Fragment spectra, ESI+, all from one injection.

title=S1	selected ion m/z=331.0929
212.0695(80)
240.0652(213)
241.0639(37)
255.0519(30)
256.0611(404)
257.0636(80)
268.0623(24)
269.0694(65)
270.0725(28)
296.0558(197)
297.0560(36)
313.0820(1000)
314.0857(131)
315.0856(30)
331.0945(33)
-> Precursor loses H2O to 313.0820, H2O + NH3 to 296.0558, C2H5NO2 to 256.0611. Retention 168 s.

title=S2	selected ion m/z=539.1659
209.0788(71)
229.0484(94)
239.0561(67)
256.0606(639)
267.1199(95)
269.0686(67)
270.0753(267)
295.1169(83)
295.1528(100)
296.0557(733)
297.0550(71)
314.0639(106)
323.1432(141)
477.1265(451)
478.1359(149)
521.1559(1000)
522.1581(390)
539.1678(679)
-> Formula candidates: C24H27F3N4O5P+ (score 0.08, explains 93%). Retention 189 s.

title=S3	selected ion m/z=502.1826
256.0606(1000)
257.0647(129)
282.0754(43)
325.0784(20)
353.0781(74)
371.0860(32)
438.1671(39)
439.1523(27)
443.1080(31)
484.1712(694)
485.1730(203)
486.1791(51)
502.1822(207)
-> Best ion formula, uncertain: C27H29NNaO7+. Confidence 0.61. Retention 202 s.
Peak formulas, by exact mass: 256.0606: C14H10NO4+; 282.0754: C16H12NO4+; 353.0781: C21H14NaO4+; 484.1712: C27H27NNaO6+ (H2O lost); 502.1822: C27H29NNaO7+ precursor

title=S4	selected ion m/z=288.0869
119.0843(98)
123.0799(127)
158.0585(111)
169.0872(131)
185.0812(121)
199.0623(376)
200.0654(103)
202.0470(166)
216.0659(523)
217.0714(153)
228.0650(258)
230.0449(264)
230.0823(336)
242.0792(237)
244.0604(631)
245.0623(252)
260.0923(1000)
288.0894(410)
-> Best ion formula, uncertain: C15H14NO5+. Retention 198 s.

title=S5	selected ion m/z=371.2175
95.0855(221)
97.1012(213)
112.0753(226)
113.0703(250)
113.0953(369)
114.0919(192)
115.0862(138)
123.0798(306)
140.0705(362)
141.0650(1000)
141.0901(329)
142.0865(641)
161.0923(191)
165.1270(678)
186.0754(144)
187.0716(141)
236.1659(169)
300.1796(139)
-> Best ion formula, uncertain: C18H31N2O6+. Another ion of the same compound would help confirm this. Confidence 0.86. Retention 174 s.
Peak formulas, by exact mass: 95.0855: C7H11+; 97.1012: C7H13+; 112.0753: C6H10NO+; 113.0703: C5H9N2O+; 113.0953: C7H13O+; 114.0919: C6H12NO+; 115.0862: C5H11N2O+; 140.0705: C7H10NO2+; 141.0650: C6H9N2O2+; 141.0901: C8H13O2+; 142.0865: C7H12NO2+; 161.0923: C6H13N2O3+; 165.1270: C11H17O+; 186.0754: C8H12NO4+; 187.0716: C7H11N2O4+; 300.1796: C15H26NO5+ (C3H5NO lost)

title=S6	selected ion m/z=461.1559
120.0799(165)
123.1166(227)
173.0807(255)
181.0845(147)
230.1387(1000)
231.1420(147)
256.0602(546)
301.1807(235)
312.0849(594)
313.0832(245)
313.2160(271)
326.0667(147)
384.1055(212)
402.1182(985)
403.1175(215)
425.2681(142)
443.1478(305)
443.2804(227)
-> Small ions: 123.1166 C9H15+, 120.0799 C8H10N+. Commonly read as 120.0799 (phenylalanine immonium), though other structures fit. Retention 201 s.

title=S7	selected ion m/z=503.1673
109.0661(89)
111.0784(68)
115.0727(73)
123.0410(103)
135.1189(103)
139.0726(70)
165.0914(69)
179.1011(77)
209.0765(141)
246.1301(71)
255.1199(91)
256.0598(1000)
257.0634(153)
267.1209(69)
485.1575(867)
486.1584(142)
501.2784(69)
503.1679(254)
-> Best ion formula, uncertain: C27H28NaO8+. Another ion of the same compound would help confirm this. Retention 205 s.

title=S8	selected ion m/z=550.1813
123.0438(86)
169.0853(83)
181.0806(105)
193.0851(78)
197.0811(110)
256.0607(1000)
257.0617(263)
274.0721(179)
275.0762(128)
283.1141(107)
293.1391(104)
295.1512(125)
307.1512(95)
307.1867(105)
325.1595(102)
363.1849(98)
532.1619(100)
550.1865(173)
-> No annotation. Retention 201 s.

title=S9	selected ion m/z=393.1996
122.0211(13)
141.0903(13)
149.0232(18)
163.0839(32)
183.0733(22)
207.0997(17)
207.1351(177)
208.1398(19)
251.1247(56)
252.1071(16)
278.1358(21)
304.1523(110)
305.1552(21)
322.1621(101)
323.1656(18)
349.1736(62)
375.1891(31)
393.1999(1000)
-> Best ion formula, uncertain: C18H30N2NaO6+. Confidence 0.82. Retention 175 s.
Peak formulas, by exact mass: 122.0211: C4H5NNaO2+; 141.0903: C8H13O2+; 149.0232: C8H5O3+; 163.0839: C7H12N2NaO+; 183.0733: C6H12N2NaO3+; 207.1351: C11H20NaO2+; 251.1247: C12H20NaO4+; 278.1358: C13H21NNaO4+; 304.1523: C17H22NO4+ (CH8NNaO2 lost); 322.1621: C15H25NNaO5+ (C3H5NO lost); 375.1891: C18H28N2NaO5+ (H2O lost); 393.1999: C18H30N2NaO6+ precursor

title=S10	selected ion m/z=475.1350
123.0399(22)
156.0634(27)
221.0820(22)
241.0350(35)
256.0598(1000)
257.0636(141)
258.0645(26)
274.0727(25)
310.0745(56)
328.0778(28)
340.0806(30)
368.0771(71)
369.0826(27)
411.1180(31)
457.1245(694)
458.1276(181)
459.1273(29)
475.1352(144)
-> Precursor loses H2O to 457.1245. Formula candidates: C20H23ClF3N4O4+ (score 0.20, explains 89%). Retention 185 s.

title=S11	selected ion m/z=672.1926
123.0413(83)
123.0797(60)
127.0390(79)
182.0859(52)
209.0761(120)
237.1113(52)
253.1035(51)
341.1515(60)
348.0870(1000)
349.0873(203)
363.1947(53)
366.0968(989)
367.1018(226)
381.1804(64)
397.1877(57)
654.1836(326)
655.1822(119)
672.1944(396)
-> Best ion formula, uncertain: C32H34NO15+. Confidence 0.59. Retention 202 s.
Peak formulas, by exact mass: 127.0390: C6H7O3+; 237.1113: C13H17O4+; 341.1515: C24H21O2+; 348.0870: C20H14NO5+; 363.1947: C24H27O3+; 366.0968: C20H16NO6+; 672.1944: C32H34NO15+ precursor

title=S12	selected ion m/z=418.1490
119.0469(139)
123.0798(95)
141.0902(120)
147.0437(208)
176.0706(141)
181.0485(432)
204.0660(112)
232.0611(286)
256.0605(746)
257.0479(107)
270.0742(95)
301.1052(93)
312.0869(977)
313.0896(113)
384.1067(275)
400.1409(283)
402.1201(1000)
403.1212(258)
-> No annotation. Retention 175 s.

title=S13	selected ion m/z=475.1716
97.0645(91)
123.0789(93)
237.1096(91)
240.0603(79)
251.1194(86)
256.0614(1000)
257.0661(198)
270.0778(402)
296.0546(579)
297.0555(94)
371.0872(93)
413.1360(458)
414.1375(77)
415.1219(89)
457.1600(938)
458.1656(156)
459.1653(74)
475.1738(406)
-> Precursor loses H2O to 457.1600. Small ions: 97.0645 C6H9O+. Retention 207 s.

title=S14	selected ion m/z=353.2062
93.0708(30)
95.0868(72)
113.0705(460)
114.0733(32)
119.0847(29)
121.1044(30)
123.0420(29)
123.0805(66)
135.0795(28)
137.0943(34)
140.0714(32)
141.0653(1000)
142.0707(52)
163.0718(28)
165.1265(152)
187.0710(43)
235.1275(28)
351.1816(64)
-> Small ions: 141.0653 C6H9N2O2+, 113.0705 C5H9N2O+. Formula candidates: C18H29N2O5+ (score 0.21, explains 57%). Retention 200 s.

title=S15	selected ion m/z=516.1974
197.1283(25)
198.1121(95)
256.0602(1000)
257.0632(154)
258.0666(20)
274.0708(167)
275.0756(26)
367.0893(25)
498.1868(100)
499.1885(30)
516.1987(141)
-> Formula candidates: C25H30N3O9+ (score 0.68, explains 90%). If right, neutral C25H29N3O9, [M+H]+. Assuming C25H30N3O9+: main product ions: 498.1868 C25H28N3O8+, 274.0708 C14H12NO5+, 256.0602 C14H10NO4+, 198.1121 C10H16NO3+. Retention 206 s.

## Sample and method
Organism or sample type: Acrophialophora levis
MS platform: impact HD
Preparation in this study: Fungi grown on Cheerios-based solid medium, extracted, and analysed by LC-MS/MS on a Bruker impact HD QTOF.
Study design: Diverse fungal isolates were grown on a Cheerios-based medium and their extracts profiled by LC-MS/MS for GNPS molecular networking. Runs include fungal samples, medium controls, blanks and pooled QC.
Medium: Cheerios-based medium
Material: fungal culture extract
Project: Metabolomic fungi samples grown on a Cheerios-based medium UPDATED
